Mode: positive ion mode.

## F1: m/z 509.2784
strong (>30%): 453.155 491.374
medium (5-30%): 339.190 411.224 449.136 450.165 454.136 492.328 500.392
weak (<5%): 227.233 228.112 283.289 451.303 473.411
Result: Ion formula C29H43NaO4P+; adduct and structure open. This ion alone may not settle the call. Some main peaks are unassigned, so the spectrum may be mixed. Retention time: 5.8 min.

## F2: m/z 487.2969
strong (>30%): 375.172 [C21H28O4P+]
medium (5-30%): 319.109 [C17H20O4P+] 431.235 [C25H36O4P+]
Result: Tentatively CC(C)(C)c1cc2c(c(C(C)(C)C)c1)OP(=O)(O)Oc1c(cc(C(C)(C)C)cc1C(C)(C)C)C2 (C29H43O4P, [M+H]+). Likely class: Organic phosphoric acids and derivatives. Confidence 0.54. Retention time: 5.9 min.
Candidates for C29H43O4P [M+H]+, with the chance of each: CC(C)(C)c1cc2c(c(C(C)(C)C)c1)OP(=O)(O)Oc1c(cc(C(C)(C)C)cc1C(C)(C)C)C2 (0.54); CC(C)(C)c1ccc2c(C(C)(C)C)c1Cc1c(C(C)(C)C)ccc(c1C(C)(C)C)OP(=O)(O)O2 (0.04); COP1(=O)Oc2c(cc(C(C)(C)C)cc2C(C)(C)C)-c2cc(C(C)(C)C)cc(C(C)(C)C)c2O1 (0.04); CC(C)(C)c1cc2c(c(C(C)(C)C)c1)Cc1c(cc(C(C)(C)C)cc1C(C)(C)C)OP(=O)(O)O2 (0.04); not listed (0.34)

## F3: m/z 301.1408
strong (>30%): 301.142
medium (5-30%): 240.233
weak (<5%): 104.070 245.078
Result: Best ion formula, uncertain: C16H22NaO4+. Retention time: 6.1 min.

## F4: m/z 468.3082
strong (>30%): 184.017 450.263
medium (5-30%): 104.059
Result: Best ion formula, uncertain: C22H47NO7P+. A better scan would help confirm this. Some main peaks are unassigned, so the spectrum may be mixed. Retention time: 6.2 min.

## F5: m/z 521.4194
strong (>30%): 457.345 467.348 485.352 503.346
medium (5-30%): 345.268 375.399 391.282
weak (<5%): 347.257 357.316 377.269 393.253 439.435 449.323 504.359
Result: Best ion formula, uncertain: C32H57O5+. A better scan would help confirm this. Some main peaks are unassigned, so the spectrum may be mixed. Retention time: 6.4 min.

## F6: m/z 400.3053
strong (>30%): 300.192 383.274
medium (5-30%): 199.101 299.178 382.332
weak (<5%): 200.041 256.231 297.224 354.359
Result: Best ion formula, uncertain: C22H42NO5+. Retention time: 6.4 min.

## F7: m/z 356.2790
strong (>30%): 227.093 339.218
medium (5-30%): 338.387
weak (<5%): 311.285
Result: Ion formula C20H38NO4+; adduct and structure open. A better scan would help confirm this. Some main peaks are unassigned, so the spectrum may be mixed. Retention time: 6.5 min.

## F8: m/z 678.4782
strong (>30%): 133.086 [C6H13O3+] 177.112 [C8H17O4+] 247.206 [C17H27O+] 291.232 [C19H31O2+]
medium (5-30%): 121.065 [C8H9O+] 131.071 [C6H11O3+] 147.081 [C10H11O+] 165.091 [C10H13O2+] 191.107 [C12H15O2+] 209.118 [C12H17O3+] 221.139 [C10H21O5+] 273.222 [C19H29O+] 335.258 [C21H35O3+] 661.453 [C35H65O11+]
Result: Tentatively CCCCCCCCCc1ccc(OCCOCCOCCOCCOCCOCCOCCOCCOCCOCCO)cc1 or a related isomer (C35H64O11, [M+NH4]+). Likely class: Phenol ethers. Confidence 0.53. Retention time: 6.5 min.
Candidates for C35H64O11 [M+NH4]+, with the chance of each: CCCCCCCCCc1ccc(OCCOCCOCCOCCOCCOCCOCCOCCOCCOCCO)cc1 (0.34); CC(C)CC(C)CC(C)c1ccc(OCCOCCOCCOCCOCCOCCOCCOCCOCCOCCO)cc1 (0.06); CCC(C)CCC(CC)c1ccc(OCCOCCOCCOCCOCCOCCOCCOCCOCCOCCO)cc1 (0.06); CCCCCCC(C)(C)c1ccc(OCCOCCOCCOCCOCCOCCOCCOCCOCCOCCO)cc1 (0.04); CC(C)CCCCCCc1ccc(OCCOCCOCCOCCOCCOCCOCCOCCOCCOCCO)cc1 (0.03); not listed (0.47)

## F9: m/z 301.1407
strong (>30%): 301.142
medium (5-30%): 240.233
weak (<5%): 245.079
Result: Ion formula C16H22NaO4+; adduct and structure open. This ion alone may not settle the call. Retention time: 6.5 min.

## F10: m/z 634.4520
strong (>30%): 133.086 [C6H13O3+] 247.206 [C17H27O+] 291.232 [C19H31O2+]
medium (5-30%): 121.065 [C8H9O+] 131.070 [C6H11O3+] 147.081 [C10H11O+] 149.096 [C10H13O+] 165.091 [C10H13O2+] 177.112 [C8H17O4+] 191.107 [C12H15O2+] 209.117 [C12H17O3+] 273.222 [C19H29O+] 335.258 [C21H35O3+]
weak (<5%): 163.112 [C11H15O+]
Result: Tentatively Nonoxynol-9, CCCCCCCCCc1ccc(OCCOCCOCCOCCOCCOCCOCCOCCOCCO)cc1 (C33H60O10, [M+NH4]+). Likely class: Phenol ethers. Confidence 0.52. Retention time: 6.6 min.
Candidates for C33H60O10 [M+NH4]+, with the chance of each: Nonoxynol-9, CCCCCCCCCc1ccc(OCCOCCOCCOCCOCCOCCOCCOCCOCCO)cc1 (0.52); CCC(C)CCC(CC)c1ccc(OCCOCCOCCOCCOCCOCCOCCOCCOCCO)cc1 (0.07); CCC(C)CC(C)(CC)c1ccc(OCCOCCOCCOCCOCCOCCOCCOCCOCCO)cc1 (0.06); CCCCCCC(C)(C)c1ccc(OCCOCCOCCOCCOCCOCCOCCOCCOCCO)cc1 (0.05); not listed (0.30)

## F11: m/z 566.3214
strong (>30%): 146.982 [C2H5NaO4P+] 507.249 [C25H41NaO7P+]
medium (5-30%): 361.274 [C23H37O3+] 383.256 566.323 [C28H50NNaO7P+ precursor]
weak (<5%): 104.107
Result: Probably LPC 20:4, C28H50NO7P, as [M+Na]+. Confidence 0.82. Retention time: 6.6 min.

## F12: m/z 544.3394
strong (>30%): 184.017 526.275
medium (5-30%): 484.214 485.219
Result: Ion formula C28H51NO7P+; adduct and structure open. A better scan would help confirm this. Some main peaks are unassigned, so the spectrum may be mixed. Retention time: 6.7 min.

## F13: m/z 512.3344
strong (>30%): 104.107 [C5H14NO+] 184.074 [C5H15NO4P+] 512.335 [C24H51NO8P+ precursor]
medium (5-30%): 494.325 [C24H49NO7P+]
weak (<5%): 125.000 258.111 [C8H21NO6P+] 329.270
Result: A weak lead: LPC 16:0;O, C24H50NO8P, [M+H]+. Confidence 0.97. Retention time: 6.7 min.

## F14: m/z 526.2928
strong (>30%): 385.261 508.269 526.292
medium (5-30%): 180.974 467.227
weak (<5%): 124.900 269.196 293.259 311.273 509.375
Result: Best ion formula, uncertain: C27H45NO7P+. A better scan would help confirm this. Some main peaks are unassigned, so the spectrum may be mixed. Retention time: 6.8 min.

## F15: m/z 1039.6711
strong (>30%): 104.107 [C5H14NO+] 184.074 [C5H15NO4P+] 520.341
medium (5-30%): 502.331 521.344
weak (<5%): 125.000 185.077 258.111 337.275 503.335
Result: Best ion formula, uncertain: C52H101N2O14P2+. Likely class: Glycerophospholipids. Confidence 0.84. Retention time: 6.9 min.

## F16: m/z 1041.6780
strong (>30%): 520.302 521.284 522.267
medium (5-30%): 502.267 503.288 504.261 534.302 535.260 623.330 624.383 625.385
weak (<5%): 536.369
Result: Best ion formula, uncertain: C52H101N2O14P2+. The selected precursor is its M+2 isotope peak. Retention time: 6.9 min.

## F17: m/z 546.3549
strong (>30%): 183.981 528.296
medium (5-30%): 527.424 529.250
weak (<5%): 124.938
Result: Ion formula C28H53NO7P+; adduct and structure open. A better scan would help confirm this. Retention time: 7.1 min.

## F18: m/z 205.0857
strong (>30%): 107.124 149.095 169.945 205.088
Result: Best ion formula, uncertain: C12H13O3+. A better scan would help confirm this. Retention time: 7.1 min.

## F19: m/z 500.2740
strong (>30%): 457.233 [C21H39NaO7P+]
medium (5-30%): 337.274 [C21H37O3+] 439.223 [C21H37NaO6P+]
weak (<5%): 120.966 195.003 359.256 377.267
Result: A weak lead: LPE 18:2, C23H44NO7P, [M+Na]+. Confidence 0.53. Retention time: 7.1 min.

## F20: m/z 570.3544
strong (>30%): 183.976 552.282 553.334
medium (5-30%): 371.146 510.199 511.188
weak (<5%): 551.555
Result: Ion formula C30H53NO7P+; adduct and structure open. A better scan would help confirm this. Retention time: 7.1 min.

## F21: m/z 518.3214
strong (>30%): 146.982 [C2H5NaO4P+] 459.249 [C21H41NaO7P+] 518.323 [C24H50NNaO7P+ precursor]
medium (5-30%): 313.274 [C19H37O3+]
Result: A weak lead: LPC 16:0, C24H50NO7P, [M+Na]+. Confidence 0.64. Retention time: 7.2 min.

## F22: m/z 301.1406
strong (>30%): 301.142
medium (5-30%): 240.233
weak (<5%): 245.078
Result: Ion formula C16H22NaO4+; adduct and structure open. This ion alone may not settle the call. Retention time: 7.3 min.

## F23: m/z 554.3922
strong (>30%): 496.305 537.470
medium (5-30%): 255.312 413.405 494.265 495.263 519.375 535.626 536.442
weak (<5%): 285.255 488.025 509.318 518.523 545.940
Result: Best ion formula, uncertain: C26H57N3O7P+. A better scan would help confirm this. Some main peaks are unassigned, so the spectrum may be mixed. Retention time: 7.3 min.

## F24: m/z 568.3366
strong (>30%): 104.107 [C5H14NO+] 509.264 [C25H43NaO7P+]
medium (5-30%): 568.338 [C28H52NNaO7P+ precursor]
weak (<5%): 146.982 [C2H5NaO4P+]
Result: Likely formula C28H52NO7P ([M+Na]+, ion C28H52NNaO7P+). Likely class: Glycerophospholipids. Confidence 0.92. Retention time: 7.3 min.

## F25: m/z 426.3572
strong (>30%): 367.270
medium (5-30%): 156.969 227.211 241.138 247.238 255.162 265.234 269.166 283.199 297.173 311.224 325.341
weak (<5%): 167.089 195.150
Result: Best ion formula, uncertain: C25H48NO4+. A better scan would help confirm this. Retention time: 7.5 min.

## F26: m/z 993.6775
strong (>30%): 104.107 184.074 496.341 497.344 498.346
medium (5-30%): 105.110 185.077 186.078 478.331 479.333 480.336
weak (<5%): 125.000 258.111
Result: Best ion formula, uncertain: C48H101N2O14P2+. The selected precursor is its M+2 isotope peak. Confidence 0.77. Retention time: 7.6 min.

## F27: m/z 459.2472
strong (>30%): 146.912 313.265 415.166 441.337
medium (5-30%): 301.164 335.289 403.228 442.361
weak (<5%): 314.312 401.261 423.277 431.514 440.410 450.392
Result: Best ion formula, uncertain: C21H41NaO7P+. A better scan would help confirm this. Retention time: 7.6 min.

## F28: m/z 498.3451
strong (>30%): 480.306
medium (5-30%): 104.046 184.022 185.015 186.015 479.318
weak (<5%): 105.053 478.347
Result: Best ion formula, uncertain: C24H51NO7P+. The selected precursor is its M+2 isotope peak. Retention time: 7.7 min.

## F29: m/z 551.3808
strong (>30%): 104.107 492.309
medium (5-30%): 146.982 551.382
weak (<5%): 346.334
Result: Mass differences fit C3H9N to 492.309. Fragments with one fitting formula: 104.107 C5H14NO+. Commonly read as 104.107 (choline), though other structures fit. No formula scored well. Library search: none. Retention time: 7.7 min.

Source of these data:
Organism: Homo sapiens
Mass spectrometer: LTQ Velos ETD
Clinical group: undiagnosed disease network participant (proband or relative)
Method: LC-MS/MS lipidomics positive mode
Material: blood plasma
Study: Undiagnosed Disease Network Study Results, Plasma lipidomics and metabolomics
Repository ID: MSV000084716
